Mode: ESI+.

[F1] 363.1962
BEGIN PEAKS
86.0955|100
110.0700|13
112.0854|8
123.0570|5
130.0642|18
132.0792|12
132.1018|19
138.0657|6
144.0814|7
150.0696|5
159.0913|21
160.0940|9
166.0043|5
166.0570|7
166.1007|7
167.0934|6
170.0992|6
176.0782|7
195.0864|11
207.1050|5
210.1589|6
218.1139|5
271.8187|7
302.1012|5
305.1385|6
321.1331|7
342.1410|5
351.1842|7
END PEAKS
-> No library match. Formula: undetermined. Fragments with one fitting formula: 159.0913 C10H11N2+, 138.0657 C6H8N3O+, 132.1018 C6H14NO2+. Often a marker: 159.0913 (tryptophan immonium); isomers are possible. It comes off at 2.6 min.

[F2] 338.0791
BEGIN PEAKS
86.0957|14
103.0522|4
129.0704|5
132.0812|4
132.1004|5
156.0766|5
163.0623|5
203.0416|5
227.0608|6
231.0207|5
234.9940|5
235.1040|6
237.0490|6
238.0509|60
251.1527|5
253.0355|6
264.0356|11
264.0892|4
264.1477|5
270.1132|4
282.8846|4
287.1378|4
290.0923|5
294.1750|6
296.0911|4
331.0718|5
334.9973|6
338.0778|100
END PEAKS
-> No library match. Formula: undetermined. Fragments with one fitting formula: 156.0766 C6H10N3O2+, 86.0957 C5H12N+. Often a marker: 86.0957 (leucine or isoleucine immonium); isomers are possible. It comes off at 2.7 min.

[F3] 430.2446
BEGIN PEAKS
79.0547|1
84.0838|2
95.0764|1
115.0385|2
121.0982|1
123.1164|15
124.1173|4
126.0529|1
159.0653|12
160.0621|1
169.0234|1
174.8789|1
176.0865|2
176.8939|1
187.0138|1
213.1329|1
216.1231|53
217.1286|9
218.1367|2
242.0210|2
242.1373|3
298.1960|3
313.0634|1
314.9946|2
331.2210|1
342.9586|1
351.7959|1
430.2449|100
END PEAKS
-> [M+H]+ of C21H35NO8; best candidate, uncertain: COC(=O)CCC(=O)OCCN1C(C)(C)CC(OC(=O)CCC(=O)OC)CC1(C)C. A better scan would help confirm this. It comes off at 2.7 min.
Annotated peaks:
- 123.1164 C9H15+
- 159.0653 C7H11O4+
- 216.1231 C10H18NO4+
- 242.1373 C12H20NO4+
- 430.2449 C21H36NO8+ precursor
Structure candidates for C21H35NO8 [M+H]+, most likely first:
- COC(=O)CCC(=O)OCCN1C(C)(C)CC(OC(=O)CCC(=O)OC)CC1(C)C 0.59
- other 0.41

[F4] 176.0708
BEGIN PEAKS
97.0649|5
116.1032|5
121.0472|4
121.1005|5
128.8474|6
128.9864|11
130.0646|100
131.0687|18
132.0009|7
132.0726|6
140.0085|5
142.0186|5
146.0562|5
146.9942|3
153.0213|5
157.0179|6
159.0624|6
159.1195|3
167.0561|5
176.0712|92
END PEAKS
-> C10H10NO2+; most likely C10H9NO2 as [M+H]+. No structure assigned. A better scan would help confirm this. It comes off at 2.9 min.
Annotated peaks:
- 130.0646 C9H8N+ (CH2O2 lost)
- 176.0712 C10H10NO2+ precursor
Structure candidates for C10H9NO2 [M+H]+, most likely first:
- Indole-3-acetic acid, O=C(O)Cc1c[nH]c2ccccc12 0.46
- other 0.54

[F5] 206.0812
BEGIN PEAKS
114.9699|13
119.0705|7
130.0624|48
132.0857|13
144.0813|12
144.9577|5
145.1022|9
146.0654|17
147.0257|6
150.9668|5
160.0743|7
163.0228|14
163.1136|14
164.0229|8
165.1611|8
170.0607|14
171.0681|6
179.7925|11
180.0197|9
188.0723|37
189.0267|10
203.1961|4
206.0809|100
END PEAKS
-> The ion is C11H12NO3+. It comes off at 2.5 min.

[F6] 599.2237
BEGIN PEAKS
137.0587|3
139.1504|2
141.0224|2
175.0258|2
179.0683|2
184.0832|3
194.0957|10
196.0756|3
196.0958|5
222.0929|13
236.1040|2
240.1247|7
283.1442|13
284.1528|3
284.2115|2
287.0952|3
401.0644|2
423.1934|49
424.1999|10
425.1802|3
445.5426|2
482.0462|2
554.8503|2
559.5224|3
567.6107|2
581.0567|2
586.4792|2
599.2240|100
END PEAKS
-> C30H35N2O11+; most likely C30H34N2O11 as [M+H]+. No structure assigned. A better scan would help confirm this. It comes off at 3.0 min.
Annotated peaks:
- 137.0587 C8H9O2+
- 194.0957 C14H12N+
- 196.0756 C13H10NO+
- 196.0958 C10H14NO3+
- 240.1247 C15H16N2O+•
- 283.1442 C17H19N2O2+
- 423.1934 C29H27O3+
- 424.1999 C24H28N2O5+•
- 425.1802 C21H29O9+
- 599.2240 C30H35N2O11+ precursor

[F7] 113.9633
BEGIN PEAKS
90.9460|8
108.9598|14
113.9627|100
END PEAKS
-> Likely iron adduct ion: FeC2H4NO+. A better scan would help confirm this. It comes off at 2.9 min.

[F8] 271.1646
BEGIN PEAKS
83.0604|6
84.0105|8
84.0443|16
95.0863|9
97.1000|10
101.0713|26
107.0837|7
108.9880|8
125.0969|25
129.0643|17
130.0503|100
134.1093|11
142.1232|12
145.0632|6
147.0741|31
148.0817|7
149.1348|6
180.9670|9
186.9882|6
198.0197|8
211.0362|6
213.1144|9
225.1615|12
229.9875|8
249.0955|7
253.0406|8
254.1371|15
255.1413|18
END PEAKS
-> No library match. Formula: undetermined. Mass differences fit NH3 to 254.1371. Fragments with one fitting formula: 101.0713 C4H9N2O+, 84.0443 C4H6NO+, 83.0604 C4H7N2+. Often a marker: 84.0443 (glutamate or glutamine fragment); isomers are possible. It comes off at 2.9 min.

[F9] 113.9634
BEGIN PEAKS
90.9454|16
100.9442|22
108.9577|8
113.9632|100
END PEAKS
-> Likely iron adduct ion: FeC2H4NO+. It comes off at 3.0 min.

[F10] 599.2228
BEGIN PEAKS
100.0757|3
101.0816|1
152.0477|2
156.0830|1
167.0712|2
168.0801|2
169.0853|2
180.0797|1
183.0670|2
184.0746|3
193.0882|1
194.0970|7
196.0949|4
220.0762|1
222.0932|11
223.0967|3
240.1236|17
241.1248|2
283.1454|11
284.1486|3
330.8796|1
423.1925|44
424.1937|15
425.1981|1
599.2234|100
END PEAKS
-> C30H35N2O11+; most likely C30H34N2O11 as [M+H]+. No structure assigned. It comes off at 3.0 min.

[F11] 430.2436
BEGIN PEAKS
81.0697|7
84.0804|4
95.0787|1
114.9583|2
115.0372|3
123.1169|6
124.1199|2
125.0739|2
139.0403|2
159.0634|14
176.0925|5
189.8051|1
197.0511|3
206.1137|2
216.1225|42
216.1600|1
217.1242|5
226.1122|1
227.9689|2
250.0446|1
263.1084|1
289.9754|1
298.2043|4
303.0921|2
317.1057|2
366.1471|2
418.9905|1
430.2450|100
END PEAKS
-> Ion formula probably C21H36NO8+. A better scan would help confirm this. It comes off at 2.7 min.
Annotated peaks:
- 81.0697 C6H9+
- 84.0804 C5H10N+
- 123.1169 C9H15+
- 216.1225 C10H18NO4+
- 430.2450 C21H36NO8+ precursor

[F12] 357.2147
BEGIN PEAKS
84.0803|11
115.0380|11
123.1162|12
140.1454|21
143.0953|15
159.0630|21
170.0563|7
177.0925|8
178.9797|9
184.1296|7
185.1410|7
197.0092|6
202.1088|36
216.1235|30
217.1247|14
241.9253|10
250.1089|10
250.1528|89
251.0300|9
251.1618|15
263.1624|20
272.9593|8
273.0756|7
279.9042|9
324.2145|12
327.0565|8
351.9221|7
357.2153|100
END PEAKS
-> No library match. Formula: undetermined. Fragments with one fitting formula: 123.1162 C9H15+, 84.0803 C5H10N+. It comes off at 2.8 min.

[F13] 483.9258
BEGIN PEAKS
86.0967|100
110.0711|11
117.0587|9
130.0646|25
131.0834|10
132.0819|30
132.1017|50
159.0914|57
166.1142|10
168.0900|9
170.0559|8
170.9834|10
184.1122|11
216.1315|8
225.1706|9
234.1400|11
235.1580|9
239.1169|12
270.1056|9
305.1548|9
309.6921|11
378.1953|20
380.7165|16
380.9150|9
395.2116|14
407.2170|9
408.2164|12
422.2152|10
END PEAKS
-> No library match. Formula: undetermined. Fragments with one fitting formula: 170.0559 C6H8N3O3+, 159.0914 C10H11N2+, 132.1017 C6H14NO2+, 130.0646 C9H8N+, 110.0711 C5H8N3+, 86.0967 C5H12N+. Often a marker: 159.0914 (tryptophan immonium), 130.0646 (indole methylene), 86.0967 (leucine or isoleucine immonium); isomers are possible. It comes off at 2.7 min.

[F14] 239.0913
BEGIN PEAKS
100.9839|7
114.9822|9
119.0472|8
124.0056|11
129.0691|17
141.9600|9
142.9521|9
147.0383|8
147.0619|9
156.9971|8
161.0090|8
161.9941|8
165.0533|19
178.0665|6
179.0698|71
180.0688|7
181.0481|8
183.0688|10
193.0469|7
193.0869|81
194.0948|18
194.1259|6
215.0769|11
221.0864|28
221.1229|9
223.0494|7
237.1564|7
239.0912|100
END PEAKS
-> C12H15O5+; most likely C12H14O5 as [M+H]+. No structure assigned. It comes off at 2.7 min.

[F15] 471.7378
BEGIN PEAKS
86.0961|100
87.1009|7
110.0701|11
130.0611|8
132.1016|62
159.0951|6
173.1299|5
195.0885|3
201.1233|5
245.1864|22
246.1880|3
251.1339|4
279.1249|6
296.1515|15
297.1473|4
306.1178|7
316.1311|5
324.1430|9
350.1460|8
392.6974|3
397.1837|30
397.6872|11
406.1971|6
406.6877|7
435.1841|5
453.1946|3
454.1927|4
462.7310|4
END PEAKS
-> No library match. Formula: undetermined. Fragments with one fitting formula: 132.1016 C6H14NO2+, 86.0961 C5H12N+. Often a marker: 86.0961 (leucine or isoleucine immonium); isomers are possible. It comes off at 2.8 min.

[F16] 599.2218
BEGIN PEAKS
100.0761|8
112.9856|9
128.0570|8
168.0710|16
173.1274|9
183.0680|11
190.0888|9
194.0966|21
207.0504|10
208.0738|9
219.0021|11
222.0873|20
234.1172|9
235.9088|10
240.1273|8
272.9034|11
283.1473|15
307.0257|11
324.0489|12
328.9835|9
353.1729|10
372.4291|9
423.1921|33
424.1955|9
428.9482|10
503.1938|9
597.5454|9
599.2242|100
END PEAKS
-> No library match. Formula: undetermined. It comes off at 2.7 min.

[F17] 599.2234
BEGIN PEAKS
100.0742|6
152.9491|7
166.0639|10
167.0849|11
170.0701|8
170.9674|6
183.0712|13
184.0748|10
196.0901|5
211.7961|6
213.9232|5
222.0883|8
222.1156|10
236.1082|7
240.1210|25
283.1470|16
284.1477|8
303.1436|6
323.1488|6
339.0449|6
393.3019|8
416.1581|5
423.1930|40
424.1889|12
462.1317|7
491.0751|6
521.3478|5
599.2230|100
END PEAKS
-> Ion formula probably C30H35N2O11+. It comes off at 2.7 min.

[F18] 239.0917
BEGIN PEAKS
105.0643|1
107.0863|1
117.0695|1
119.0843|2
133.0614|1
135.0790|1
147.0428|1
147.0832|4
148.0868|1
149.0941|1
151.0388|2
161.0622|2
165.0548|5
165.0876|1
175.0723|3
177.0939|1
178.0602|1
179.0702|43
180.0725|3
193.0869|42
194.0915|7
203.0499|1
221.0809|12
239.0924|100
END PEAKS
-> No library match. Formula: undetermined. Mass differences fit H2O to 221.0809, CH2O2 to 193.0869, C2H4O2 to 179.0702. It comes off at 2.7 min.

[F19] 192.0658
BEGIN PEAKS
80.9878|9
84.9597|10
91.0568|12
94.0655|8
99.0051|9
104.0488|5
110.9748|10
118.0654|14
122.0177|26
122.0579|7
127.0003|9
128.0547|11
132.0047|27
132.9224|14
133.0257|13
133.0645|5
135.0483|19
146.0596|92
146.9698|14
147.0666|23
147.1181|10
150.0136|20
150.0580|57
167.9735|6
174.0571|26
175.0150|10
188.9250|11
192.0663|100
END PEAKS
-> The ion is C10H10NO3+. It comes off at 2.9 min.

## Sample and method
Organism or sample type: Homo sapiens
Acquired on: maXis 4G
Preparation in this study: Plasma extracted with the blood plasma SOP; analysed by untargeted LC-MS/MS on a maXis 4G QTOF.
Clinical group: liver cirrhosis
Material: blood plasma
Project: Nobel twin study blood plasma
